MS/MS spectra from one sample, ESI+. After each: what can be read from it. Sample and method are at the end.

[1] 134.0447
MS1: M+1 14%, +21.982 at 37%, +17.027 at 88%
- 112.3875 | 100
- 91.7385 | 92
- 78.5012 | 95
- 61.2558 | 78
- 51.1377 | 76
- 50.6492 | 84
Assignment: Tentative composition C4H8NO4+. A better scan would help confirm this. Much of the strong signal is not assigned to this ion. Observed at 553 s. Collision energy 35.

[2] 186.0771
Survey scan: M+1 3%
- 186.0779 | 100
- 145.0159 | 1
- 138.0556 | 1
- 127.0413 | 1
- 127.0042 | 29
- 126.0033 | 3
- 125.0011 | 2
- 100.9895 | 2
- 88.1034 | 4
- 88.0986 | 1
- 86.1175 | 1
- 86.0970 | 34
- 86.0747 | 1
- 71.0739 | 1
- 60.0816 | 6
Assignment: Precursor loses C3H9N to 127.0042. Small ions: 60.0816 C3H10N+. Formula: undetermined. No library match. Observed at 506 s. Collision energy 35.

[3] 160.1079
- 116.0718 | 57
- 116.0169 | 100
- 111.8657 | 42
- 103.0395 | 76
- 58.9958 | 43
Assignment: The ion is C6H14N3O2+. A better scan would help confirm this. Much of the strong signal is not assigned to this ion. Observed at 466 s. Collision energy 35.

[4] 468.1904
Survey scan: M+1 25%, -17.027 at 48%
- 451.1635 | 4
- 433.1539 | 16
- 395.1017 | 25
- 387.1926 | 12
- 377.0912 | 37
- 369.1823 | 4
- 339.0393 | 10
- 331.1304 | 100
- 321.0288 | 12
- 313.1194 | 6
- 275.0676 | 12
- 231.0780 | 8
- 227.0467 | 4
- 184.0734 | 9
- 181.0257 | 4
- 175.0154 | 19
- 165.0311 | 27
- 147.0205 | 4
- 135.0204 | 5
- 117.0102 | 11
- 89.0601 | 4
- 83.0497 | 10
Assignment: Precursor loses H2O + NH3 to 433.1539. Small ions: 83.0497 C5H7O+. Formula: undetermined. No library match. Observed at 100 s. Collision energy 35.

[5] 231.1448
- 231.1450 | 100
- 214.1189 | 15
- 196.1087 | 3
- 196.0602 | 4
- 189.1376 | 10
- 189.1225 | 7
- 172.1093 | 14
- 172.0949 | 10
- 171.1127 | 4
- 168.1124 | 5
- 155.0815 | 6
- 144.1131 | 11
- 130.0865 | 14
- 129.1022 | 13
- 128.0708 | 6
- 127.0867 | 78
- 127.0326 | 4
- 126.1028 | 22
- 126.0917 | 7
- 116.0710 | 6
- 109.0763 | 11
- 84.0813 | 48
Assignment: [M+H]+ of C9H18N4O3; best candidate, uncertain: 2-acetamido-6-(diaminomethylideneamino)hexanoic acid, CC(=O)NC(CCCCN=C(N)N)C(=O)O. Class: Carboxylic acids and derivatives. Observed at 429 s. Collision energy 35.
Chance of each structure for C9H18N4O3 [M+H]+: 60% 2-acetamido-6-(diaminomethylideneamino)hexanoic acid, CC(=O)NC(CCCCN=C(N)N)C(=O)O; 40% something else
Annotated peaks: 231.1450 = precursor; 214.1189 = C9H16N3O3+ (NH3 lost); 196.1087 = C9H14N3O2+ (H2O + NH3 lost); 189.1225 = C8H17N2O3+ (CH2N2 lost); 171.1127 = C8H15N2O2+ (CH4N2O lost); 168.1124 = C8H14N3O+ (CH5NO2 lost); 155.0815 = C7H11N2O2+ (C2H8N2O lost); 144.1131 = C6H14N3O+ (C3H5NO2 lost); 130.0865 = C6H12NO2+; 129.1022 = C6H13N2O+; 128.0708 = C6H10NO2+; 127.0867 = C6H11N2O+; 126.1028 = C6H12N3+; 126.0917 = C7H12NO+; 116.0710 = C5H10NO2+; 109.0763 = C6H9N2+; 84.0813 = C5H10N+

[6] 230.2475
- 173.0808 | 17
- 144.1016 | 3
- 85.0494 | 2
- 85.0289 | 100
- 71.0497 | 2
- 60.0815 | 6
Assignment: Small ions: 60.0815 C3H10N+. Formula: undetermined. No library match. The spectrum may be mixed. Observed at 195 s. Collision energy 35.

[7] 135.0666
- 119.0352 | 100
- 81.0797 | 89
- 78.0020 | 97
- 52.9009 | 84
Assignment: Tentative composition C6H7N4+. Much of the strong signal is not assigned to this ion. Observed at 1334 s. Collision energy 35.

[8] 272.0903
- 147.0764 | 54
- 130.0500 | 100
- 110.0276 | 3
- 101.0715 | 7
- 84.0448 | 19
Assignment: Small ions: 147.0764 C5H11N2O3+, 130.0500 C5H8NO3+, 101.0715 C4H9N2O+, 84.0448 C4H6NO+. Often a marker: 84.0448 (glutamate or glutamine fragment); isomers are possible. Formula: undetermined. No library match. Observed at 450 s. Collision energy 35.

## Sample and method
Organism: Mus musculus
Instrument: Thermo Q Exactive Orbitrap
Run details: material: fetal brain; genotype: wild type dam; health: normal pregnancy (euglycemic); time: embryonic day 15; treatment: 13C-glucose infusion of dam for 3 hours; chromatography: HILIC; SeQuant ZIC-HILIC (150 x 2.1mm,5um)
Data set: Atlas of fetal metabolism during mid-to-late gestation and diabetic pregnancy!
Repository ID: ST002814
